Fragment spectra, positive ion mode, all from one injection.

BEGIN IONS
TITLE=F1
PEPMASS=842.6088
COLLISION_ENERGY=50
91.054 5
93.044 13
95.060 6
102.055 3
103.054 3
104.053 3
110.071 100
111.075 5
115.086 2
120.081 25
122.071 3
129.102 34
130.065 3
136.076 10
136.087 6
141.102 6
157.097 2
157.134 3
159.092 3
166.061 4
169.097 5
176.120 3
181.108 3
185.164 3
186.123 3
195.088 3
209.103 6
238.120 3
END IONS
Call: By mass alone: 141.102 C7H13N2O+, 136.087 C7H10N3+, 136.076 C8H10NO+, 129.102 C6H13N2O+, 120.081 C8H10N+, 110.071 C5H8N3+, 95.060 C5H7N2+, 93.044 C5H5N2+, 91.054 C7H7+. Often a marker: 120.081 (phenylalanine immonium), 110.071 (histidine immonium); isomers are possible. RT = 15.9 min

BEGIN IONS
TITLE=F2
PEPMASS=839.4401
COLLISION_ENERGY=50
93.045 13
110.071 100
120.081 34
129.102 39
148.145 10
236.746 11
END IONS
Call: By mass alone: 129.102 C6H13N2O+, 120.081 C8H10N+, 110.071 C5H8N3+, 93.045 C5H5N2+. Often a marker: 120.081 (phenylalanine immonium), 110.071 (histidine immonium); isomers are possible. The spectrum may be mixed. RT = 15.9 min

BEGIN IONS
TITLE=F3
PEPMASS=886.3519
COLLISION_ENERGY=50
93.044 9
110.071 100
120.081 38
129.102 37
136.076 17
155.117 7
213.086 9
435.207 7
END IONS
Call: By mass alone: 136.076 C8H10NO+, 129.102 C6H13N2O+, 120.081 C8H10N+, 110.071 C5H8N3+, 93.044 C5H5N2+. Often a marker: 136.076 (tyrosine immonium), 120.081 (phenylalanine immonium), 110.071 (histidine immonium); isomers are possible. RT = 15.9 min

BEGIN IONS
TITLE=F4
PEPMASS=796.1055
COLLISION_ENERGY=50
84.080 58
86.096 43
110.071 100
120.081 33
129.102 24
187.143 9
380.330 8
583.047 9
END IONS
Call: By mass alone: 129.102 C6H13N2O+, 120.081 C8H10N+, 110.071 C5H8N3+, 86.096 C5H12N+, 84.080 C5H10N+. Often a marker: 120.081 (phenylalanine immonium), 110.071 (histidine immonium), 86.096 (leucine or isoleucine immonium); isomers are possible. The spectrum may be mixed. RT = 15.9 min

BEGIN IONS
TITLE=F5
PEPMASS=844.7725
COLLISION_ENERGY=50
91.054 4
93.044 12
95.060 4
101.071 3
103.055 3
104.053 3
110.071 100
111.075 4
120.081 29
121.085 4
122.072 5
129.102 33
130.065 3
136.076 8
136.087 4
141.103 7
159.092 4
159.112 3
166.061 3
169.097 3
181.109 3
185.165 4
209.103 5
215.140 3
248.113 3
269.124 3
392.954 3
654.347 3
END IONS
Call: By mass alone: 136.076 C8H10NO+, 129.102 C6H13N2O+, 120.081 C8H10N+, 110.071 C5H8N3+, 93.044 C5H5N2+. Often a marker: 120.081 (phenylalanine immonium), 110.071 (histidine immonium); isomers are possible. The spectrum may be mixed. RT = 15.9 min

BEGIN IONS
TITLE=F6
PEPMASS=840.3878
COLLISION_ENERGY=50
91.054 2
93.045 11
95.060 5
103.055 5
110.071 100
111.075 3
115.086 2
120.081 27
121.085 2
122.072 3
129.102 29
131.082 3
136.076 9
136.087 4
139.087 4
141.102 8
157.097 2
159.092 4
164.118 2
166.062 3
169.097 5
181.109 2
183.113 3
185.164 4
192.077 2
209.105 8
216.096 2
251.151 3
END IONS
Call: Reads as multiply charged ion. This ion alone may not settle the call. The spectrum may be mixed. RT = 16.0 min

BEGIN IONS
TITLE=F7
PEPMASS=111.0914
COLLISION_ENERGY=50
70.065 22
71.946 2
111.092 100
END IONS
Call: The ion is C6H11N2+. A better scan would help confirm this. RT = 16.0 min.
Annotated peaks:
  m/z 111.092 C6H11N2+ (precursor)
  m/z 70.065 C4H8N+ (C2H3N lost)

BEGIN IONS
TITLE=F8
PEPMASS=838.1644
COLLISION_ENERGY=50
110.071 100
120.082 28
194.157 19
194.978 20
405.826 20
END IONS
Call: Best ion formula, uncertain: C25H43N7O17P3S+. A better scan would help confirm this. The spectrum may be mixed. RT = 16.0 min.
Annotated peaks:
  m/z 110.071 C5H8N3+
Candidates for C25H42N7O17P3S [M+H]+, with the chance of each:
  butanoyl-CoA, CCCC(=O)SCCNC(=O)CCNC(=O)C(O)C(C)(C)COP(=O)(O)OP(=O)(O)OCC1OC(n2cnc3c(N)ncnc32)C(O)C1OP(=O)(O)O 17%
  not listed 83%

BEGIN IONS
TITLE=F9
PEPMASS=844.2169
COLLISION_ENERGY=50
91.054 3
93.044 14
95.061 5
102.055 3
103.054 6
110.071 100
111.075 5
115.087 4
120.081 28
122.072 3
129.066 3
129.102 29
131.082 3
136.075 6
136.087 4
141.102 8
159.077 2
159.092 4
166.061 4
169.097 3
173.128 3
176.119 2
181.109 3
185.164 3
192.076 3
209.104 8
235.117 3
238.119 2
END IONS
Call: By mass alone: 141.102 C7H13N2O+, 136.075 C8H10NO+, 129.102 C6H13N2O+, 120.081 C8H10N+, 110.071 C5H8N3+, 103.054 C8H7+, 93.044 C5H5N2+. Often a marker: 120.081 (phenylalanine immonium), 110.071 (histidine immonium); isomers are possible. The spectrum may be mixed. RT = 16.0 min

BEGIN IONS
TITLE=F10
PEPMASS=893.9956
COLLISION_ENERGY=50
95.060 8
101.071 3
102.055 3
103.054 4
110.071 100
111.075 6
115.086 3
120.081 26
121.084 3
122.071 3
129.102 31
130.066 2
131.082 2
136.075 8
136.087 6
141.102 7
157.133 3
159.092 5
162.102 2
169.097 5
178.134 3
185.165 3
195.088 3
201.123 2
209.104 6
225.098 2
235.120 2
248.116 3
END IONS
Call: By mass alone: 169.097 C8H13N2O2+, 141.102 C7H13N2O+, 136.075 C8H10NO+, 129.102 C6H13N2O+, 120.081 C8H10N+, 110.071 C5H8N3+, 95.060 C5H7N2+. Often a marker: 120.081 (phenylalanine immonium), 110.071 (histidine immonium); isomers are possible. The spectrum may be mixed. RT = 16.0 min

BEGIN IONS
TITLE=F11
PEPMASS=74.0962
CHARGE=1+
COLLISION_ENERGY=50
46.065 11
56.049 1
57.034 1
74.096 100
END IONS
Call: The ion is C4H12N+. Class: Organonitrogen compounds. RT = 16.0 min.
Annotated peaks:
  m/z 74.096 C4H12N+ (precursor)
  m/z 46.065 C2H8N+ (C2H4 lost)

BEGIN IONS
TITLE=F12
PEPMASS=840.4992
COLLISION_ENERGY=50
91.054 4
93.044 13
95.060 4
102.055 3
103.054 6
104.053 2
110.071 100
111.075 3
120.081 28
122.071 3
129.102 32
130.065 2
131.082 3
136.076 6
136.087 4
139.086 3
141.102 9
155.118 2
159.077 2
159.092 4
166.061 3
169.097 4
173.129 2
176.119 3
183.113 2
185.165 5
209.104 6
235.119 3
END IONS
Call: By mass alone: 141.102 C7H13N2O+, 136.076 C8H10NO+, 129.102 C6H13N2O+, 120.081 C8H10N+, 110.071 C5H8N3+, 103.054 C8H7+, 93.044 C5H5N2+. Often a marker: 120.081 (phenylalanine immonium), 110.071 (histidine immonium); isomers are possible. The spectrum may be mixed. RT = 16.0 min

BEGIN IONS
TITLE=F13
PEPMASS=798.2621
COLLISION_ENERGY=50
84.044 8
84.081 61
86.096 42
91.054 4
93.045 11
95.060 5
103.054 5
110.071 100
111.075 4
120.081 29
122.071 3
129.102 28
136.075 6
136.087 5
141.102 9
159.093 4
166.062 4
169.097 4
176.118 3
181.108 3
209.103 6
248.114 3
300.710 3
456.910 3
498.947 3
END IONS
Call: By mass alone: 141.102 C7H13N2O+, 136.075 C8H10NO+, 129.102 C6H13N2O+, 120.081 C8H10N+, 110.071 C5H8N3+, 103.054 C8H7+, 95.060 C5H7N2+, 93.045 C5H5N2+, 86.096 C5H12N+, 84.081 C5H10N+, 84.044 C4H6NO+. Often a marker: 120.081 (phenylalanine immonium), 110.071 (histidine immonium), 86.096 (leucine or isoleucine immonium); isomers are possible. The spectrum may be mixed. RT = 16.0 min

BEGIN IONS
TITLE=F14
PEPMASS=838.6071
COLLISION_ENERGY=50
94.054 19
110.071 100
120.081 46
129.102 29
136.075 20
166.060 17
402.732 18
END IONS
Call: By mass alone: 129.102 C6H13N2O+, 120.081 C8H10N+, 110.071 C5H8N3+. Often a marker: 120.081 (phenylalanine immonium), 110.071 (histidine immonium); isomers are possible. The spectrum may be mixed. RT = 16.0 min

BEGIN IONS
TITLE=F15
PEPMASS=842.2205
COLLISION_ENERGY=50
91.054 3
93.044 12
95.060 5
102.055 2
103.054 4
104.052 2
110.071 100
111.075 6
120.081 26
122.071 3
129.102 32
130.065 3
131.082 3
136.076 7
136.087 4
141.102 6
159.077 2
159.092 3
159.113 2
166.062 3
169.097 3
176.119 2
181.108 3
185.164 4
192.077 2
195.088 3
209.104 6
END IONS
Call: Reads as multiply charged ion. This ion alone may not settle the call. The spectrum may be mixed. RT = 16.0 min

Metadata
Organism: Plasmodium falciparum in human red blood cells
Mass spectrometer: Thermo Orbitrap Exploris 240
Sample metadata: strain: PfD7-GFP; health: infected; time: 12 h; material: red blood cells; treatment: vehicle (DMSO); chromatography: HILIC; Atlantis Premier BEH Z-HILIC (100 x 2.1mm, 1.7um)
Dataset: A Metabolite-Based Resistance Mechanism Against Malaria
